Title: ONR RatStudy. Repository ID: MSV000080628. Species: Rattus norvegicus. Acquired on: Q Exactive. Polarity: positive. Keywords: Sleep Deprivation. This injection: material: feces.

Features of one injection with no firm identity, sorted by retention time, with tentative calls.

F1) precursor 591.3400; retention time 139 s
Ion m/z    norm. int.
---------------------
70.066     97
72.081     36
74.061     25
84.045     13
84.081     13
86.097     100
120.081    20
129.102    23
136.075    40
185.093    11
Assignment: Small ions: 120.081 C8H10N+, 86.097 C5H12N+, 84.081 C5H10N+, 84.045 C4H6NO+, 74.061 C3H8NO+, 72.081 C4H10N+, 70.066 C4H8N+. No formula scored well. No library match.

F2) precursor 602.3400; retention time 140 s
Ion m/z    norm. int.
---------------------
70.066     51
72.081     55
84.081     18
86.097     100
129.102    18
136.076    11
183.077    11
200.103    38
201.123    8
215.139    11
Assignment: Small ions: 86.097 C5H12N+, 84.081 C5H10N+, 72.081 C4H10N+, 70.066 C4H8N+. No formula scored well. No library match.

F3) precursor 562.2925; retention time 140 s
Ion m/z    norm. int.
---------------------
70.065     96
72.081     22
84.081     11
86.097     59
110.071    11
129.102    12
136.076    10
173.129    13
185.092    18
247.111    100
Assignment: Small ions: 86.097 C5H12N+, 84.081 C5H10N+, 72.081 C4H10N+, 70.065 C4H8N+. No formula scored well. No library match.

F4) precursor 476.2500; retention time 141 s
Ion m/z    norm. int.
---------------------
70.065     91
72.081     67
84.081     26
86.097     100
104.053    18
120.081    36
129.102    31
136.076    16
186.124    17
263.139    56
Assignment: C23H34N5O6+; most likely C23H33N5O6 as [M+H]+. No structure assigned. Confidence 0.81.
Ranked candidates for C23H33N5O6 [M+H]+: CC(C)C(NC(=O)C(N)CC(N)=O)C(=O)N1CCCC1C(=O)NC(Cc1ccccc1)C(=O)O (in silico): 0.17; something else: 0.83
Assigned peaks: 263.139 C14H19N2O3+; 186.124 C8H16N3O2+; 136.076 C8H10NO+; 129.102 C6H13N2O+; 120.081 C8H10N+; 86.097 C5H12N+; 84.081 C5H10N+; 72.081 C4H10N+; 70.065 C4H8N+

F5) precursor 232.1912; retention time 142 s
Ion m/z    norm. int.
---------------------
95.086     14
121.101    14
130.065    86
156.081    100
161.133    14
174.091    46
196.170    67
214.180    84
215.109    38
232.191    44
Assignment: Ion formula C12H26NO3+; adduct and structure open. Some main peaks are unassigned, so the spectrum may be mixed.

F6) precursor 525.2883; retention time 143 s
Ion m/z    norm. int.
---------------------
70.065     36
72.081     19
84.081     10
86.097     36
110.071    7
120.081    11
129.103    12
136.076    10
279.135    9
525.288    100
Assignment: Small ions: 120.081 C8H10N+, 86.097 C5H12N+, 84.081 C5H10N+, 72.081 C4H10N+, 70.065 C4H8N+. No formula scored well. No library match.

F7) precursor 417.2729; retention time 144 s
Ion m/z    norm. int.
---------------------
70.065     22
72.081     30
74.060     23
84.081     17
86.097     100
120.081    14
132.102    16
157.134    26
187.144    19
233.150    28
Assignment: C19H37N4O6+; most likely C19H36N4O6 as [M+H]+. No structure assigned. A better scan would help confirm this. Confidence 0.75.
Assigned peaks: 233.150 C10H21N2O4+; 187.144 C9H19N2O2+; 157.134 C8H17N2O+; 132.102 C6H14NO2+; 120.081 C8H10N+; 86.097 C5H12N+; 84.081 C5H10N+; 74.060 C3H8NO+; 72.081 C4H10N+; 70.065 C4H8N+

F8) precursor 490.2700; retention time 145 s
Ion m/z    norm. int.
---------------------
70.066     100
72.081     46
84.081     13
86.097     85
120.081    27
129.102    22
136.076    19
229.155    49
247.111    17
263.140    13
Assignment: Small ions: 120.081 C8H10N+, 86.097 C5H12N+, 84.081 C5H10N+, 72.081 C4H10N+, 70.066 C4H8N+. No formula scored well. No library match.

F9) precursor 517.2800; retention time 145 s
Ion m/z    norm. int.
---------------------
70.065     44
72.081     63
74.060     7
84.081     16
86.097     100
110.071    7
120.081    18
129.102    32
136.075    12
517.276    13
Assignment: Small ions: 120.081 C8H10N+, 86.097 C5H12N+, 84.081 C5H10N+, 74.060 C3H8NO+, 72.081 C4H10N+, 70.065 C4H8N+. No formula scored well. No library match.

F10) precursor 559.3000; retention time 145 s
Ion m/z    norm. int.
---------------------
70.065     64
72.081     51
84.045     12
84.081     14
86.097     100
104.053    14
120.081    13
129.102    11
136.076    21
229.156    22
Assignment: Small ions: 120.081 C8H10N+, 86.097 C5H12N+, 84.081 C5H10N+, 84.045 C4H6NO+, 72.081 C4H10N+, 70.065 C4H8N+. No formula scored well. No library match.

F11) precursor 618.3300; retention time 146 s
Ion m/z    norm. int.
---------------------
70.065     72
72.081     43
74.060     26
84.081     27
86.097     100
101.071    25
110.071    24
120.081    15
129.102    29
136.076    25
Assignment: Small ions: 136.076 C8H10NO+, 120.081 C8H10N+, 101.071 C4H9N2O+, 86.097 C5H12N+, 84.081 C5H10N+, 74.060 C3H8NO+, 72.081 C4H10N+, 70.065 C4H8N+. No formula scored well. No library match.

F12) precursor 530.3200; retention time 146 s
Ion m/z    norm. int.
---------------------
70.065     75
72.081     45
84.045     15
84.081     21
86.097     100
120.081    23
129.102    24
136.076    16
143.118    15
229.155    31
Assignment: C24H44N5O8+; most likely C24H43N5O8 as [M+H]+. No structure assigned. Likely class: Carboxylic acids and derivatives. A better scan would help confirm this. Confidence 0.85.
Assigned peaks: 229.155 C11H21N2O3+; 143.118 C7H15N2O+; 136.076 C8H10NO+; 129.102 C6H13N2O+; 120.081 C8H10N+; 86.097 C5H12N+; 84.081 C5H10N+; 84.045 C4H6NO+; 72.081 C4H10N+; 70.065 C4H8N+

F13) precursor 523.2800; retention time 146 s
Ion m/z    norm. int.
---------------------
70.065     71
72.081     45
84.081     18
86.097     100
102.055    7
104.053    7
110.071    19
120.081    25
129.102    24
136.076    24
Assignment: Ion formula probably C25H39N4O8+. Another ion of the same compound would help confirm this. Confidence 0.64.
Assigned peaks: 136.076 C8H10NO+; 129.102 C6H13N2O+; 120.081 C8H10N+; 110.071 C5H8N3+; 102.055 C4H8NO2+; 86.097 C5H12N+; 84.081 C5H10N+; 72.081 C4H10N+; 70.065 C4H8N+

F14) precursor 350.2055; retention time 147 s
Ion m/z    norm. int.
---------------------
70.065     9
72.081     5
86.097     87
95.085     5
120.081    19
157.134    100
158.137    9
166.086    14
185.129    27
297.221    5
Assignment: C18H28N3O4+; most likely C18H27N3O4 as [M+H]+. No structure assigned. Likely class: Polypeptides. Confidence 0.97.
Ranked candidates for C18H27N3O4 [M+H]+: Ala-Ile-Phe, CCC(C)C(NC(=O)C(C)N)C(=O)NC(Cc1ccccc1)C(=O)O: 0.08; Leu-Ala-Phe, CC(C)CC(N)C(=O)NC(C)C(=O)NC(Cc1ccccc1)C(=O)O: 0.05; something else: 0.87
Assigned peaks: 185.129 C9H17N2O2+; 166.086 C9H12NO2+; 157.134 C8H17N2O+; 120.081 C8H10N+; 95.085 C7H11+; 86.097 C5H12N+; 72.081 C4H10N+; 70.065 C4H8N+

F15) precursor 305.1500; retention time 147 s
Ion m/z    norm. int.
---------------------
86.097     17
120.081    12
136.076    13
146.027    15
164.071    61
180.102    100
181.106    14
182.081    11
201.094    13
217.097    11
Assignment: Ion formula probably C16H21N2O4+. Confidence 0.73.
Assigned peaks: 217.097 C12H13N2O2+ (C4H8O2 lost); 182.081 C9H12NO3+; 180.102 C10H14NO2+; 164.071 C9H10NO2+; 136.076 C8H10NO+; 120.081 C8H10N+; 86.097 C5H12N+

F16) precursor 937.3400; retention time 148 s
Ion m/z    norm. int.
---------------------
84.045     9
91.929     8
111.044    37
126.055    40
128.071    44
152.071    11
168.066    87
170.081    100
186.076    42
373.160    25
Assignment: Small ions: 152.071 C8H10NO2+, 84.045 C4H6NO+. No formula scored well. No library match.

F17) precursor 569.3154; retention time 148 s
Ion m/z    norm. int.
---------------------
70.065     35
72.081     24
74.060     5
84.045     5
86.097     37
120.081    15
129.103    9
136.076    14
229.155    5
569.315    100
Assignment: Small ions: 120.081 C8H10N+, 86.097 C5H12N+, 84.045 C4H6NO+, 74.060 C3H8NO+, 72.081 C4H10N+, 70.065 C4H8N+. No formula scored well. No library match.

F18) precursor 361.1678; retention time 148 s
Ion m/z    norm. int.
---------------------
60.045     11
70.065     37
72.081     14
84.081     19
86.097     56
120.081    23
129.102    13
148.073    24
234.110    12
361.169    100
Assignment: Small ions: 120.081 C8H10N+, 86.097 C5H12N+, 84.081 C5H10N+, 72.081 C4H10N+, 70.065 C4H8N+, 60.045 C2H6NO+. No formula scored well. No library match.

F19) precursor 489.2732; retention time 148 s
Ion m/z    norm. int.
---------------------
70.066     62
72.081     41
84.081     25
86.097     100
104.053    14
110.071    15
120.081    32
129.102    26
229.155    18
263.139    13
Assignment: Ion formula probably C25H37N4O6+. Another ion of the same compound would help confirm this. Confidence 0.71.
Assigned peaks: 263.139 C14H19N2O3+; 229.155 C11H21N2O3+; 129.102 C6H13N2O+; 120.081 C8H10N+; 110.071 C5H8N3+; 86.097 C5H12N+; 84.081 C5H10N+; 72.081 C4H10N+; 70.066 C4H8N+

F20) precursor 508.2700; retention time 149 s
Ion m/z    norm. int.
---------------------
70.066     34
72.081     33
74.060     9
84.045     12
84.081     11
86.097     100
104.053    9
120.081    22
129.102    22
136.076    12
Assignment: Small ions: 120.081 C8H10N+, 86.097 C5H12N+, 84.081 C5H10N+, 84.045 C4H6NO+, 74.060 C3H8NO+, 72.081 C4H10N+, 70.066 C4H8N+. No formula scored well. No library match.

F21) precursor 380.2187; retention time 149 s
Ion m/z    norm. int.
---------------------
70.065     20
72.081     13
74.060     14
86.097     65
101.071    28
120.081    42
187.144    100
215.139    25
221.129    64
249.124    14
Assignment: C19H30N3O5+; most likely C19H29N3O5 as [M+H]+. No structure assigned. Likely class: Polypeptides. Confidence 0.98.
Ranked candidates for C19H29N3O5 [M+H]+: Thr-Phe-Ile, CCC(C)C(NC(=O)C(Cc1ccccc1)NC(=O)C(N)C(C)O)C(=O)O: 0.16; Thr-Phe-Leu, CC(C)CC(NC(=O)C(Cc1ccccc1)NC(=O)C(N)C(C)O)C(=O)O: 0.05; something else: 0.79
Assigned peaks: 249.124 C13H17N2O3+; 221.129 C12H17N2O2+; 215.139 C10H19N2O3+; 187.144 C9H19N2O2+; 120.081 C8H10N+; 101.071 C4H9N2O+; 86.097 C5H12N+; 74.060 C3H8NO+; 72.081 C4H10N+; 70.065 C4H8N+

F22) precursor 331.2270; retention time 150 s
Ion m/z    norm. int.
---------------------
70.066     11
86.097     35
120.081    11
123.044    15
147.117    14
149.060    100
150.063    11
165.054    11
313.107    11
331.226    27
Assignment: Small ions: 147.117 C11H15+, 120.081 C8H10N+, 86.097 C5H12N+, 70.066 C4H8N+. No formula scored well. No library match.

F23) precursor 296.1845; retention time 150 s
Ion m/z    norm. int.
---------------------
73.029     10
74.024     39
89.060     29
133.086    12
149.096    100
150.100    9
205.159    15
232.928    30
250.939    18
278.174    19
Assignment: Ion formula probably C16H26NO4+. Confidence 0.66.
Assigned peaks: 278.174 C16H24NO3+ (H2O lost); 205.159 C14H21O+ (C2H5NO3 lost); 149.096 C10H13O+; 74.024 C2H4NO2+; 73.029 C3H5O2+

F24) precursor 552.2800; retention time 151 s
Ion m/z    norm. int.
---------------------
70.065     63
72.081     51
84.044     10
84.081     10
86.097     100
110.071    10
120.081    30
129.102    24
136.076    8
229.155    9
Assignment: Small ions: 120.081 C8H10N+, 86.097 C5H12N+, 84.081 C5H10N+, 84.044 C4H6NO+, 72.081 C4H10N+, 70.065 C4H8N+. No formula scored well. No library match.

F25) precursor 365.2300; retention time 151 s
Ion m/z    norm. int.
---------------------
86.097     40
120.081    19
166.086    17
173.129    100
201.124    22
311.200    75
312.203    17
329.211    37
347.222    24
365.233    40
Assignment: Neutral losses: 2 H2O to 329.211, 3 H2O to 311.200. Small ions: 120.081 C8H10N+, 86.097 C5H12N+. No formula scored well. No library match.

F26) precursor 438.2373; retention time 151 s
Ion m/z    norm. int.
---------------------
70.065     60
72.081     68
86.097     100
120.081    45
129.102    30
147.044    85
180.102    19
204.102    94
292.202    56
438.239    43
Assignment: Tentatively Dicoumaroyl Spermidine, O=C(C=Cc1ccc(O)cc1)NCCCCNCCCNC(=O)C=Cc1ccc(O)cc1 (C25H31N3O4, [M+H]+). Confidence 0.65.
Ranked candidates for C25H31N3O4 [M+H]+: Dicoumaroyl Spermidine, O=C(C=Cc1ccc(O)cc1)NCCCCNCCCNC(=O)C=Cc1ccc(O)cc1: 0.65; O=C1CC(c2ccc(O)cc2)NCCCN(C(=O)C=Cc2ccc(O)cc2)CCCCN1: 0.05; NCCCNCCCCN(C(=O)C=Cc1ccc(O)cc1)C(=O)C=Cc1ccc(O)cc1: 0.03; something else: 0.27
Assigned peaks: 438.239 precursor; 292.202 C16H26N3O2+; 204.102 C12H14NO2+; 180.102 C10H14NO2+; 147.044 C9H7O2+; 129.102 C6H13N2O+; 120.081 C8H10N+; 86.097 C5H12N+; 72.081 C4H10N+; 70.065 C4H8N+

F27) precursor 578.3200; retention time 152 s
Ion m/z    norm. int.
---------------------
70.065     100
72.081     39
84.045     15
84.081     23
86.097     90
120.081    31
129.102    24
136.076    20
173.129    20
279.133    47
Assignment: Ion formula probably C28H44N5O8+. Likely class: Polypeptides. A better scan would help confirm this. Confidence 0.90.
Assigned peaks: 279.133 C14H19N2O4+; 173.129 C8H17N2O2+; 136.076 C8H10NO+; 129.102 C6H13N2O+; 120.081 C8H10N+; 86.097 C5H12N+; 84.081 C5H10N+; 84.045 C4H6NO+; 72.081 C4H10N+; 70.065 C4H8N+

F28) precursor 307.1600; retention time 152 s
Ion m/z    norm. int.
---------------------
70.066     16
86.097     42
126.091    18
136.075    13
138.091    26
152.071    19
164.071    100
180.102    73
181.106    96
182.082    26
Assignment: Small ions: 86.097 C5H12N+, 70.066 C4H8N+. Ranked ion formulas (unconfirmed): C11H23N4O6+, score 0.45. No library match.

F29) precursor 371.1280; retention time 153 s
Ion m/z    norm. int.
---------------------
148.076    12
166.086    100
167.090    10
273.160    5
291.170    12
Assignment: Neutral losses: SO3 to 291.170. Ranked ion formulas (unconfirmed): C16H23N2O6S+, score 0.20. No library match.

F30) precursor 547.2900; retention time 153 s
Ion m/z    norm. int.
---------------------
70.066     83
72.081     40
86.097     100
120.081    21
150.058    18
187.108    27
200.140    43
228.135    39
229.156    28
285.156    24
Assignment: Small ions: 120.081 C8H10N+, 86.097 C5H12N+, 72.081 C4H10N+, 70.066 C4H8N+. No formula scored well. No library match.

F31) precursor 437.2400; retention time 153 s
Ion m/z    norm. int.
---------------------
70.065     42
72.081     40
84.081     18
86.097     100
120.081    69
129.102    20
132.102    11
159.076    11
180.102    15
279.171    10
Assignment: Small ions: 120.081 C8H10N+, 86.097 C5H12N+, 84.081 C5H10N+, 72.081 C4H10N+, 70.065 C4H8N+. Ranked ion formulas (unconfirmed): C21H33N4O6+, score 0.09. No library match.

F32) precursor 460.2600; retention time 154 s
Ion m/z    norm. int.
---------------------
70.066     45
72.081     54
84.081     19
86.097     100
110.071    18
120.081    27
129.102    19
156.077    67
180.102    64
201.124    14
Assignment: Small ions: 120.081 C8H10N+, 86.097 C5H12N+, 84.081 C5H10N+, 72.081 C4H10N+, 70.066 C4H8N+. Ranked ion formulas (unconfirmed): C28H34N3O3+, score 0.25. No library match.

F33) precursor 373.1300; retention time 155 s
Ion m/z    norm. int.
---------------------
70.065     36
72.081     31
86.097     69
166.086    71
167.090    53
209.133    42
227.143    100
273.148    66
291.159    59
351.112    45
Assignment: Small ions: 86.097 C5H12N+, 72.081 C4H10N+, 70.065 C4H8N+. No formula scored well. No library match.

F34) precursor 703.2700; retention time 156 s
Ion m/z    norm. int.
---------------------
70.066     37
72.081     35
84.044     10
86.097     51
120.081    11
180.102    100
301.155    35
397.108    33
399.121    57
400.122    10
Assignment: Small ions: 120.081 C8H10N+, 86.097 C5H12N+, 84.044 C4H6NO+, 72.081 C4H10N+, 70.066 C4H8N+. No formula scored well. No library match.
